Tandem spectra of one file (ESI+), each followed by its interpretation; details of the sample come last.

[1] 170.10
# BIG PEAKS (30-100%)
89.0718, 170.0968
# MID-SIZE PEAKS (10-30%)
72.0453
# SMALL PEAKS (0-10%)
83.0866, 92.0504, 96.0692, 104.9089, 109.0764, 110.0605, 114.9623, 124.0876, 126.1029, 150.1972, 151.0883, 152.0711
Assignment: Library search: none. No confident formula. Fragments with one fitting formula: 83.0866 C6H11+. Observed at 716 s.

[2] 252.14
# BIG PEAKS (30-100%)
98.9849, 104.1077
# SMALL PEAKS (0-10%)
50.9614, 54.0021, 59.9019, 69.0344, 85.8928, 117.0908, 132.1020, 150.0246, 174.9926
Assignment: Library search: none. No confident formula. Fragments with one fitting formula: 104.1077 C5H14NO+, 69.0344 C4H5O+. Often a marker: 104.1077 (choline); isomers are possible. Observed at 718 s.

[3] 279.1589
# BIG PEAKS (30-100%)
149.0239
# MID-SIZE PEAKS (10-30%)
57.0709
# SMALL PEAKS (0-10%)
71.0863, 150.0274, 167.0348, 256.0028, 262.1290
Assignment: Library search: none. No confident formula. Observed at 723 s.

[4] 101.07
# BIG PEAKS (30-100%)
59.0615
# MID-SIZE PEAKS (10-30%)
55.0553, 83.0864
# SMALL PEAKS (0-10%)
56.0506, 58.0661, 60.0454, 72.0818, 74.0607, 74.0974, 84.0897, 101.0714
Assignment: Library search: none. No confident formula. Fragments with one fitting formula: 74.0607 C3H8NO+, 58.0661 C3H8N+. Observed at 728 s.

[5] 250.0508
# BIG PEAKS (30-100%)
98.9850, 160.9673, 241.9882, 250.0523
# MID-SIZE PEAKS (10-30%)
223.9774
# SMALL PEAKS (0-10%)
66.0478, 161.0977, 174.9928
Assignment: Reads as inorganic or metal-containing ion. Estimated probability 0.80. Observed at 724 s.

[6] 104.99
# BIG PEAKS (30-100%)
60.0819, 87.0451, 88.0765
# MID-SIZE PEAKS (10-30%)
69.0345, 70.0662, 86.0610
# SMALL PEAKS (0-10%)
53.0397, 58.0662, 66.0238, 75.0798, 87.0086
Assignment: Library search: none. No confident formula. Observed at 723 s.

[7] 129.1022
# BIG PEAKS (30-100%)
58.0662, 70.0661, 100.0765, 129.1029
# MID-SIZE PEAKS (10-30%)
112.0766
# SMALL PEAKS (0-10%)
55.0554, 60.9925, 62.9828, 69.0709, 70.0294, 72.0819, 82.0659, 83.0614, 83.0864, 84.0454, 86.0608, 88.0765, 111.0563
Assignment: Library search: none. No confident formula. Fragments with one fitting formula: 112.0766 C6H10NO+, 100.0765 C5H10NO+, 88.0765 C4H10NO+, 84.0454 C4H6NO+, 83.0614 C4H7N2+, 70.0661 C4H8N+. Often a marker: 70.0661 (proline immonium); isomers are possible. Observed at 720 s.

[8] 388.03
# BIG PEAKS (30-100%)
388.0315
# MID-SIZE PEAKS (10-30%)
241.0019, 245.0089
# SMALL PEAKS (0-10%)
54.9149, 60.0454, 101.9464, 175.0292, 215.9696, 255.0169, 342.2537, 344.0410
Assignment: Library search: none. No confident formula. Observed at 722 s.

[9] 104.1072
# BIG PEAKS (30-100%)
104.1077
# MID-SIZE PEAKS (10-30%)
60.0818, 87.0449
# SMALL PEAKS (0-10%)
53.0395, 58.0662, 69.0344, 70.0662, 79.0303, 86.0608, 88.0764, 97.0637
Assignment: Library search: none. No confident formula. Fragments with one fitting formula: 88.0764 C4H10NO+. Observed at 720 s.

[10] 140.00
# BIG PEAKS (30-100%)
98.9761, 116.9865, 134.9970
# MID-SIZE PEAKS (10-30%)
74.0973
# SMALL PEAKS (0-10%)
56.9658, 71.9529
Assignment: Reads as inorganic or metal-containing ion. Estimated probability 0.80. Observed at 729 s.

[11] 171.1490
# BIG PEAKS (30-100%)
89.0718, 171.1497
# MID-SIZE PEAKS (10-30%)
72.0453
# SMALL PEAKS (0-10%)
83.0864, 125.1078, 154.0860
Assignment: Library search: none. No confident formula. Fragments with one fitting formula: 89.0718 C3H9N2O+, 83.0864 C6H11+, 72.0453 C3H6NO+. Observed at 721 s.

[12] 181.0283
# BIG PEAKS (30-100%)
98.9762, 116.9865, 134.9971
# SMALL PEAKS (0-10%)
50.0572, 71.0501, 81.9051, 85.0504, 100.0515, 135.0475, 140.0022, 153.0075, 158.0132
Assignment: Likely calcium adduct ion: CaC6H9N2O2+. Estimated probability 0.89. Observed at 727 s.

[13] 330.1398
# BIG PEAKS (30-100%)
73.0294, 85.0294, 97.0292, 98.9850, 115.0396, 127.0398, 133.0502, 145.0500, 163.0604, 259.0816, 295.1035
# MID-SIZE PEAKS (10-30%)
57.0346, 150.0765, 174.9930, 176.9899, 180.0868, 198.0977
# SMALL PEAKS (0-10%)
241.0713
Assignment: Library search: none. No confident formula. Fragments with one fitting formula: 133.0502 C5H9O4+, 127.0398 C6H7O3+, 115.0396 C5H7O3+, 97.0292 C5H5O2+, 85.0294 C4H5O2+, 73.0294 C3H5O2+. Observed at 718 s.

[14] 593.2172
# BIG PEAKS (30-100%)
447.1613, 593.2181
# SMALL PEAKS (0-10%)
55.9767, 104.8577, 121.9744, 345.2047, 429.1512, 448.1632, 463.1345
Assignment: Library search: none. No confident formula. Observed at 727 s.

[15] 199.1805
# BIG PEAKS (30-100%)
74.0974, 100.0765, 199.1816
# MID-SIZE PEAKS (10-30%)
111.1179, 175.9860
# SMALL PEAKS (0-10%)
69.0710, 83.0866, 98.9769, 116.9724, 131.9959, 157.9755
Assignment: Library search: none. No confident formula. Fragments with one fitting formula: 111.1179 C8H15+, 100.0765 C5H10NO+, 74.0974 C4H12N+. Observed at 725 s.

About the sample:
Species: Burkholderia_sp
Mass spectrometer: Q Exactive
Preparation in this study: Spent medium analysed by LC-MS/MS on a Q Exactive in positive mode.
Sample: method: Q Exactive, positive mode, LC-MS/MS; strain: URHA0054; treatment: bacterial isolate incubation in plant exudates; material: spent medium
Title: Avena isolates exudates uptake
MassIVE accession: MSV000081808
